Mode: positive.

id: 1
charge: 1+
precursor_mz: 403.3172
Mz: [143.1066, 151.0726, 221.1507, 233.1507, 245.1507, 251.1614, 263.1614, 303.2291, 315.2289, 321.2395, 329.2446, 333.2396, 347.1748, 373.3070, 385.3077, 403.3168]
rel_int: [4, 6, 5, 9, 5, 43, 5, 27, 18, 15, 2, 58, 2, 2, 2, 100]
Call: Low-mass fragments fit 143.1066 C8H15O2+. Tentative formulas, best first: C24H44NaO3+ 0.21. Retention time: 19.2 min.

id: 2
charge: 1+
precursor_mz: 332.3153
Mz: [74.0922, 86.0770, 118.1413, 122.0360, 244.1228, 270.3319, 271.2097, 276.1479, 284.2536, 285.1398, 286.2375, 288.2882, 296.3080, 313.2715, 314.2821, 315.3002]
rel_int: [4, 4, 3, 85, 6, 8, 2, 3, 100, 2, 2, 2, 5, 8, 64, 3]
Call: Best ion formula, uncertain: C19H42NO3+. A better scan would help confirm this. Retention time: 19.3 min.

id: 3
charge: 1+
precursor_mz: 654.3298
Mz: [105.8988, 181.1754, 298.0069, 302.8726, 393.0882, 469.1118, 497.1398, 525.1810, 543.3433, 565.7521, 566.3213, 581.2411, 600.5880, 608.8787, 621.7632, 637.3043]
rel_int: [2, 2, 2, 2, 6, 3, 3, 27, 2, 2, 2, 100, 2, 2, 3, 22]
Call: Precursor loses NH3 to 637.3043. Fragment formulas: 637.3043 C33H51O8P2+, 581.2411 C29H43O8P2+, 525.1810 C25H35O8P2+. Best ion formula, uncertain: C33H54NO8P2+. Retention time: 19.6 min.
Candidates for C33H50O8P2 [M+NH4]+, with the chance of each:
- CC(C)(C)c1ccc(OP2(=O)OCC3(CO2)COP(=O)(Oc2ccc(C(C)(C)C)cc2C(C)(C)C)OC3)c(C(C)(C)C)c1 (33%)
- not listed (67%)

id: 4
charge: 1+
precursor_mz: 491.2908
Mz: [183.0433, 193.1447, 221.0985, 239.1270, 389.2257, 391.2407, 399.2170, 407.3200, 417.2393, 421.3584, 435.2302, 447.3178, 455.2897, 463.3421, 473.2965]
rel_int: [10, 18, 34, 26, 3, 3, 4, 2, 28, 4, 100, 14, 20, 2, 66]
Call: Precursor loses C4H8 to 435.2302. Best ion formula, uncertain: C30H44KO3+. This ion alone may not settle the call. Some main peaks are unassigned, so the spectrum may be mixed. Retention time: 19.2 min.

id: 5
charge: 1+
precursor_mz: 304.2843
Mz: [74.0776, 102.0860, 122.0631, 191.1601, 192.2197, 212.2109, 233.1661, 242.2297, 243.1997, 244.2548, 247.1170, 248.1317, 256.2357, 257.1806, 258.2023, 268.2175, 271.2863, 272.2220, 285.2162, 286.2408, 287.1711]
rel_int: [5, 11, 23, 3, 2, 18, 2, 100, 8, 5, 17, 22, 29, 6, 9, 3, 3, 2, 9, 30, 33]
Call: Composition C17H38NO3+; not identified further. A better scan would help confirm this. Some main peaks are unassigned, so the spectrum may be mixed. Retention time: 19.1 min.

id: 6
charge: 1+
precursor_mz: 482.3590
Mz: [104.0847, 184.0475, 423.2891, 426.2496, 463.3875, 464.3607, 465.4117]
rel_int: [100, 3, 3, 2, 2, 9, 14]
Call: Composition C24H53NO6P+; not identified further. A better scan would help confirm this. Some main peaks are unassigned, so the spectrum may be mixed. Retention time: 19.5 min.

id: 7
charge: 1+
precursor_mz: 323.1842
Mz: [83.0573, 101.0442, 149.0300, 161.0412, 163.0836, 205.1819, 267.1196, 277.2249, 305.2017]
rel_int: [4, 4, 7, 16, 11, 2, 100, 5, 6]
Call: Best ion formula, uncertain: C18H27O5+. A better scan would help confirm this. Some main peaks are unassigned, so the spectrum may be mixed. Retention time: 19.4 min.

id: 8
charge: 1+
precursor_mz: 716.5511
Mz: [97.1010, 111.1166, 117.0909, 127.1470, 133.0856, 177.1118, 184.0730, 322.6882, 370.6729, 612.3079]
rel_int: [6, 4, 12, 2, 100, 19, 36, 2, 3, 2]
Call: Low-mass fragments fit 133.0856 C6H13O3+, 117.0909 C6H13O2+, 97.1010 C7H13+. Possible markers: 133.0856 (polyethylene glycol unit). Retention time: 19.3 min.

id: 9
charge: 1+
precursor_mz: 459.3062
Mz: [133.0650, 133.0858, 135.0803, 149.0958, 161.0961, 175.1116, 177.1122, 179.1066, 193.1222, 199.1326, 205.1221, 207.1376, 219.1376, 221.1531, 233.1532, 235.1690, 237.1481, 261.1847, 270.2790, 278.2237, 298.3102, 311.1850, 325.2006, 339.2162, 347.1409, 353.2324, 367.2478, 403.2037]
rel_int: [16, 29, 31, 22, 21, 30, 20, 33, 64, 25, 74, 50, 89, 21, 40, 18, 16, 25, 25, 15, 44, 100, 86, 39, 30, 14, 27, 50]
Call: Low-mass fragments fit 149.0958 C10H13O+, 135.0803 C9H11O+, 133.0858 C6H13O3+. Possible markers: 133.0858 (polyethylene glycol unit). Tentative formulas, best first: C23H43N2O7+ 0.14. Retention time: 19.1 min.

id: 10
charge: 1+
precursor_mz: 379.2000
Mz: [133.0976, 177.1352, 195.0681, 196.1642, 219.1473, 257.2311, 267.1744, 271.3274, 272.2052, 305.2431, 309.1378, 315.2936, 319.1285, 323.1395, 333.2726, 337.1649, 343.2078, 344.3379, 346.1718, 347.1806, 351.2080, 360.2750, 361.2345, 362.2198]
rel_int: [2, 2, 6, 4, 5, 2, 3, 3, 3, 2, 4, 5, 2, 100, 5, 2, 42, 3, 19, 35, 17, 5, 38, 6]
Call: Best ion formula, uncertain: C20H33ClNaO3+. This ion alone may not settle the call. Retention time: 18.9 min.

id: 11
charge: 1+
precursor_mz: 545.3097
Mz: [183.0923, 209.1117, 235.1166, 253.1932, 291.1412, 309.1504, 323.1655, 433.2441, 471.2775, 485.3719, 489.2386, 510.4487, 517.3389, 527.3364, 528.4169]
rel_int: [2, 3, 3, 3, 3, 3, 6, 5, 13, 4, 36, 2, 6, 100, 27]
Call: Best ion formula, uncertain: C31H45O8+. This ion alone may not settle the call. Some main peaks are unassigned, so the spectrum may be mixed. Retention time: 19.4 min.

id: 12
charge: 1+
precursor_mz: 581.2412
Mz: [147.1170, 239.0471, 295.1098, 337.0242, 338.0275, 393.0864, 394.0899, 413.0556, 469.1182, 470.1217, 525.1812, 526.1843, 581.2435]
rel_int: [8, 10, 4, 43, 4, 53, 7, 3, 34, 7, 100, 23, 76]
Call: Precursor loses C4H8 to 525.1812. Low-mass fragments fit 147.1170 C11H15+. Retention time: 19.4 min.

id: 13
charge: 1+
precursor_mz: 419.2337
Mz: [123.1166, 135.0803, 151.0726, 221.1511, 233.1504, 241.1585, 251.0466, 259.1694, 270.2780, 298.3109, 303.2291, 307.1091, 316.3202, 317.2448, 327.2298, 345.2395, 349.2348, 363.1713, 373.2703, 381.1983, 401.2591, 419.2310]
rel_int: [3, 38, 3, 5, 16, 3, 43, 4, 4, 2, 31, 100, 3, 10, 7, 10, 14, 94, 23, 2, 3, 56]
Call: Precursor loses C4H8 to 363.1713. Low-mass fragments fit 135.0803 C9H11O+. Retention time: 19.0 min.

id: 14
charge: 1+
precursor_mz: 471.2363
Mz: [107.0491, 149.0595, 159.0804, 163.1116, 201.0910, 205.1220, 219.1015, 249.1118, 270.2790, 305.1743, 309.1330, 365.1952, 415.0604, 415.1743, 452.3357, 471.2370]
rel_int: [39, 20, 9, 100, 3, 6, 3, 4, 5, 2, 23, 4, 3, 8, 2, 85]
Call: Assigned ions: 309.1330 C16H21O6+, 163.1116 C11H15O+, 149.0595 C9H9O2+, 107.0491 C7H7O+. C27H35O7+; most likely C27H34O7 as [M+H]+. No structure assigned. Retention time: 19.4 min.
Candidates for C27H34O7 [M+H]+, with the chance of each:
- CC(C)(C)c1cc(CCC(=O)OCC2(COC(=O)CCc3ccc(O)cc3)COC2)ccc1O (in silico) (17%)
- not listed (83%)

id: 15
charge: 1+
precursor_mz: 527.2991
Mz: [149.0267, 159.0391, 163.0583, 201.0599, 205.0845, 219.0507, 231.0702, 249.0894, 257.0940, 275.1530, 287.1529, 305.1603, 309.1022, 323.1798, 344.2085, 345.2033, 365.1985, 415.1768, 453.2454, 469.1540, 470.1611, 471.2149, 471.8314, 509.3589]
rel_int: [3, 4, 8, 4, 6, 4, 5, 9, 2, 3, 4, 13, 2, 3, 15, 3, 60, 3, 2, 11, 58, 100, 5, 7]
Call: Best ion formula, uncertain: C31H43O7+. A better scan would help confirm this. Some main peaks are unassigned, so the spectrum may be mixed. Retention time: 19.4 min.

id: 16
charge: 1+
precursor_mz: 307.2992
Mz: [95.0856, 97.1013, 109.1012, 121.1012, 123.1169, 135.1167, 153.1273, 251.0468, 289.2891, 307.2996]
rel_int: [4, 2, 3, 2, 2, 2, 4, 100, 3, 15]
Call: Best ion formula, uncertain: C21H39O+. Some main peaks are unassigned, so the spectrum may be mixed. Retention time: 18.9 min.

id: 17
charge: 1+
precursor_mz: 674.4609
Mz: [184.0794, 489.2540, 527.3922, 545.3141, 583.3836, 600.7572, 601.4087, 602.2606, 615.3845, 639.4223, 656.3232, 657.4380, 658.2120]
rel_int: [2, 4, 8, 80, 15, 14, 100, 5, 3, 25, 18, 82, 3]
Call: Precursor loses H2O + NH3 to 639.4223. Best ion formula, uncertain: C39H64NO8+. A better scan would help confirm this. Retention time: 19.2 min.

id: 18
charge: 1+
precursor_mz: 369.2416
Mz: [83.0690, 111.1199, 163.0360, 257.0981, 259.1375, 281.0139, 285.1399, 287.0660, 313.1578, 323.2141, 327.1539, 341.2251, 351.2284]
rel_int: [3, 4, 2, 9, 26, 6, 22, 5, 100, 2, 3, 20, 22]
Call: Composition C24H33O3+; not identified further. A better scan would help confirm this. Some main peaks are unassigned, so the spectrum may be mixed. Retention time: 18.9 min.

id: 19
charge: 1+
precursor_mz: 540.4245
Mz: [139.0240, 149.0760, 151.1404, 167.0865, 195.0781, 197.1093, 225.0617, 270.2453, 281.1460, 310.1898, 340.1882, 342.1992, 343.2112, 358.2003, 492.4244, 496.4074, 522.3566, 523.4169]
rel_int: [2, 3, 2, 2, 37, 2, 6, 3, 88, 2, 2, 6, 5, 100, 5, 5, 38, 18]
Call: Best ion formula, uncertain: C31H58NO6+. A better scan would help confirm this. Some main peaks are unassigned, so the spectrum may be mixed. Retention time: 19.0 min.

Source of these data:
Organism or sample type: Homo sapiens
Instrument: LTQ Orbitrap Velos
Preparation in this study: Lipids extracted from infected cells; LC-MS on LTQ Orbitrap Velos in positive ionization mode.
Material: cells
Dose: MOI 5
Method: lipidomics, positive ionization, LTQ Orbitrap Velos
Time: 12 h post-infection
Strain: 2B4
Treatment: icSARS-CoV delta ORF6 mutant infection
Dataset: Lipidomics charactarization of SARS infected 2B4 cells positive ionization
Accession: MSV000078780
